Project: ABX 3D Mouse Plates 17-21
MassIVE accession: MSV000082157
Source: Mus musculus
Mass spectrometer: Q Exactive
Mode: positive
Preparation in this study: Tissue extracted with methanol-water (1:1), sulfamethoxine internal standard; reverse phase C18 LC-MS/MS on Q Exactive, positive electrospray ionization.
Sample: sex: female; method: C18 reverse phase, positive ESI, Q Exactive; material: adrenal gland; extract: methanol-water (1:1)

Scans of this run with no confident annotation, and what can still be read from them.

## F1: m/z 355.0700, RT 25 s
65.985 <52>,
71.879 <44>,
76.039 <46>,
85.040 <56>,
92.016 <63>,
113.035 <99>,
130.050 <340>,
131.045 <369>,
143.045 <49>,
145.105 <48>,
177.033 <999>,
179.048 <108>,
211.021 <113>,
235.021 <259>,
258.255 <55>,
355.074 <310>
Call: Small ions: 130.050 C5H8NO3+, 113.035 C4H5N2O2+, 85.040 C3H5N2O+.

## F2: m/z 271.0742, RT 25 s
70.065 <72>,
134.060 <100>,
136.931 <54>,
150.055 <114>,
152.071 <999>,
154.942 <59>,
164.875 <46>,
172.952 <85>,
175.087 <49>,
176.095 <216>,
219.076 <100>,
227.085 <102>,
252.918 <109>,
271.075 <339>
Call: Tentative composition C11H15N2O4S+.
Candidates for C11H14N2O4S [M+H]+, with the chance of each: Cc1ncc(CO)c(C2NC(C(=O)O)CS2)c1O, p=38%; other, p=62%
Peak formulas, by exact mass: 70.065 C4H8N+; 134.060 C8H8NO+; 150.055 C8H8NO2+; 152.071 C8H10NO2+; 175.087 C10H11N2O+ (loss of CH4O3S); 176.095 C10H12N2O+•; 219.076 C11H11N2O3+ (loss of H4OS); 227.085 C10H15N2O2S+ (loss of CO2); 271.075 precursor

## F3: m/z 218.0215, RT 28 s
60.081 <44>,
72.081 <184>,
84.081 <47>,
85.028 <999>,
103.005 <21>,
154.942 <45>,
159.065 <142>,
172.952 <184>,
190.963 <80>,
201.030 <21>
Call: Small ions: 85.028 C4H5O2+. Often a marker: 85.028 (the acylcarnitine marker); isomers are possible.

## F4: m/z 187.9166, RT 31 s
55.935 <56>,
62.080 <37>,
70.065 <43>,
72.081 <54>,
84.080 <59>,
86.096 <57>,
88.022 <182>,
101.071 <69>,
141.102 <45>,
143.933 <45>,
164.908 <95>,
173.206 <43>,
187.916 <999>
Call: Likely inorganic or metal-containing ion. A better scan would help confirm this.

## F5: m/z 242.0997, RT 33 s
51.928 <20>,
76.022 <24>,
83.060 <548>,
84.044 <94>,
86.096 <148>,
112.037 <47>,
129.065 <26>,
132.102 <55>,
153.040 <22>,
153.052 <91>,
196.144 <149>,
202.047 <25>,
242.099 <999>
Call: Composition C9H17NNaO5+; not identified further.

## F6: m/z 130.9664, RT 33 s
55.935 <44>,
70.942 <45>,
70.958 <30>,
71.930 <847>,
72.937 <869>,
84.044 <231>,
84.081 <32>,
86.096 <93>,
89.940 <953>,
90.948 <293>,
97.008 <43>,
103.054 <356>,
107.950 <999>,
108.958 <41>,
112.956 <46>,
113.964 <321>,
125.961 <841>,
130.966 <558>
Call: Likely inorganic or metal-containing ion.

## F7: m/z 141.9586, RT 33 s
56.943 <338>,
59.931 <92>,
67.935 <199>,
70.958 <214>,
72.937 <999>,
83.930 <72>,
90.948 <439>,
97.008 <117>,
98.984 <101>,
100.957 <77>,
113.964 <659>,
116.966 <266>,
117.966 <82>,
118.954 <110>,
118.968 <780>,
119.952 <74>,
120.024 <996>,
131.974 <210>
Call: Likely inorganic or metal-containing ion.

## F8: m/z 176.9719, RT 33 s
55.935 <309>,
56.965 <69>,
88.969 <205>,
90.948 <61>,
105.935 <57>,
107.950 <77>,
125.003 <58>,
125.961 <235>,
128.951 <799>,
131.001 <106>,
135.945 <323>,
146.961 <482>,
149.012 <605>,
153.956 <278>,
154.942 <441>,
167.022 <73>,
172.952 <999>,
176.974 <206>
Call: Reads as iron adduct ion (FeC4H6N2ONa+). A better scan would help confirm this.

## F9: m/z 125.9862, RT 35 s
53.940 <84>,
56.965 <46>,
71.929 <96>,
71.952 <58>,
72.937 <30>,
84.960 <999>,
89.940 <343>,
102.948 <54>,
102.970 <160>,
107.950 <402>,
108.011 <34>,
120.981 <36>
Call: Likely inorganic or metal-containing ion.

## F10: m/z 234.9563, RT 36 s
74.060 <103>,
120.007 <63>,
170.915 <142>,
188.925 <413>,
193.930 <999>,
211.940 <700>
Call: Likely inorganic or metal-containing ion.

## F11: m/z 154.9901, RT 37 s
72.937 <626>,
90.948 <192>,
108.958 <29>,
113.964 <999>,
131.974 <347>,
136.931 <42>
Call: Likely inorganic or metal-containing ion.

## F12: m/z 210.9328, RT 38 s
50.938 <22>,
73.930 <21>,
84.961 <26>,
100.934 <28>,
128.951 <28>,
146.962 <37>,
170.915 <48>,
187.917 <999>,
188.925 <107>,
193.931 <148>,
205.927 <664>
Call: Likely inorganic or metal-containing ion.

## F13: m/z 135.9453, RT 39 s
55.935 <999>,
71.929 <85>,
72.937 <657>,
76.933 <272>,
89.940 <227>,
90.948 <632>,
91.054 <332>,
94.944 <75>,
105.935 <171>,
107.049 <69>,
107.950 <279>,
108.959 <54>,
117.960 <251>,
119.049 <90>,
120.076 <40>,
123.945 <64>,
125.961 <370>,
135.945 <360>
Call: Likely inorganic or metal-containing ion.

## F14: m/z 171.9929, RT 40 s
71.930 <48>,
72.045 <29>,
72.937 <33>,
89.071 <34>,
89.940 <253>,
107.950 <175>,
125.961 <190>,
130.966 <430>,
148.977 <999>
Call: Likely inorganic or metal-containing ion.

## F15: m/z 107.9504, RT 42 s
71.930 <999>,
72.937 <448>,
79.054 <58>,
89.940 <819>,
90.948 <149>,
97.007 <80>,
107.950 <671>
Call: Likely inorganic or metal-containing ion.
